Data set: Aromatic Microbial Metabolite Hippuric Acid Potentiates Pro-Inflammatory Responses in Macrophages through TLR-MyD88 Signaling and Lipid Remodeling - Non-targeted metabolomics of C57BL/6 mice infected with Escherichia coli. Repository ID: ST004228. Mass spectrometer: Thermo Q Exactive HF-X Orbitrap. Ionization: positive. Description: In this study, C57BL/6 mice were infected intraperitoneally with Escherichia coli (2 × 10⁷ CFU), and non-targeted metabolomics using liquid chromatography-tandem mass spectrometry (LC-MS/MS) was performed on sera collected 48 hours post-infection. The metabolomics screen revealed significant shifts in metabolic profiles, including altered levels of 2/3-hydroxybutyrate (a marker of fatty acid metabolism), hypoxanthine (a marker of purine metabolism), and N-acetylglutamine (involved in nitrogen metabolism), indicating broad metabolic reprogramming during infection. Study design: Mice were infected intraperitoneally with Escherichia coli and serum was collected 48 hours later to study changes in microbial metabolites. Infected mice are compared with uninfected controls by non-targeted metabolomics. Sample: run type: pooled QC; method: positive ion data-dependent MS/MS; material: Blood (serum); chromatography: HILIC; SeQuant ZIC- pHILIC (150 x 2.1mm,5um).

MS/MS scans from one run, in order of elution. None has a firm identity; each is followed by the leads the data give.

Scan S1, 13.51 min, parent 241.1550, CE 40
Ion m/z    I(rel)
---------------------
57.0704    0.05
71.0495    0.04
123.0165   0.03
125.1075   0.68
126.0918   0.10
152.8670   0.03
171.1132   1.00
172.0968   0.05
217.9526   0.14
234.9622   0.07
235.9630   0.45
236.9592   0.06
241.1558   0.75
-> Ion formula probably C12H21N2O3+.
Peaks: 57.0704 C4H9+ | 125.1075 C7H13N2+ | 126.0918 C7H12NO+ | 171.1132 C8H15N2O2+ (C4H6O lost) | 172.0968 C8H14NO3+ (C4H7N lost) | 241.1558 C12H21N2O3+ (precursor)

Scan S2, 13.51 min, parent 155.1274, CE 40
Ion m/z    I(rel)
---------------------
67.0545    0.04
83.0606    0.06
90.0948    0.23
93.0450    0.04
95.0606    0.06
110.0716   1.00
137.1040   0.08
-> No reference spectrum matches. No formula scored well. By mass alone: 83.0606 C4H7N2+. The spectrum may be mixed.

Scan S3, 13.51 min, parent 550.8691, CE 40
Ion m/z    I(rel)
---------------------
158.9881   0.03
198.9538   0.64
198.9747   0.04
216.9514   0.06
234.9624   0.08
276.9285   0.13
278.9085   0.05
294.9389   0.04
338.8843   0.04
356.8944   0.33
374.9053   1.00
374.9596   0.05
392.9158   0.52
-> Reads as inorganic or metal-containing ion. The spectrum may be mixed.

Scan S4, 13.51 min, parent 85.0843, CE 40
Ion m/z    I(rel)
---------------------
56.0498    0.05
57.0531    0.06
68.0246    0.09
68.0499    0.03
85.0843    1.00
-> The ion is C5H10N+. What was isolated is the M+1 isotope of that ion. The spectrum may be mixed.

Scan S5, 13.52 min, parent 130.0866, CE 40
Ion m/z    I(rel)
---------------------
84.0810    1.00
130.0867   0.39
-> [M+H]+ of C6H11NO2; best candidate, uncertain: Pipecolic acid, O=C(O)C1CCCCN1. Likely class: Carboxylic acids and derivatives.
Chance of each structure for C6H11NO2 [M+H]+: Pipecolic acid, O=C(O)C1CCCCN1 0.52 | not listed 0.48
Peaks: 84.0810 C5H10N+ (CH2O2 lost) | 130.0867 C6H12NO2+ (precursor)

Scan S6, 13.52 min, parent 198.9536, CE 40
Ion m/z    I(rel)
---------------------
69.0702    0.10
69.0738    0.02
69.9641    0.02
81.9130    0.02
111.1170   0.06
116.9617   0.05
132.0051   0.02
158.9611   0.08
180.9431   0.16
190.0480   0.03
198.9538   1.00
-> [M+Na]+ of CH6O6P2, probably Medronic acid, O=P(O)(O)CP(=O)(O)O.

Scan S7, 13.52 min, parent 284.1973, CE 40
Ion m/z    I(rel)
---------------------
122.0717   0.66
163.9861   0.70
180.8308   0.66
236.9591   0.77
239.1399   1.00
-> Ion formula probably C14H26N3O3+.

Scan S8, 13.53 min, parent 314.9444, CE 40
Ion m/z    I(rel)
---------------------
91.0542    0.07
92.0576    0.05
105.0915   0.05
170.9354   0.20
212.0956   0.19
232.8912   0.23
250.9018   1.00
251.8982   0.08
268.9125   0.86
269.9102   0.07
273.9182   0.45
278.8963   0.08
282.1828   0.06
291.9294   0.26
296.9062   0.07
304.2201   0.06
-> Reads as inorganic or metal-containing ion.
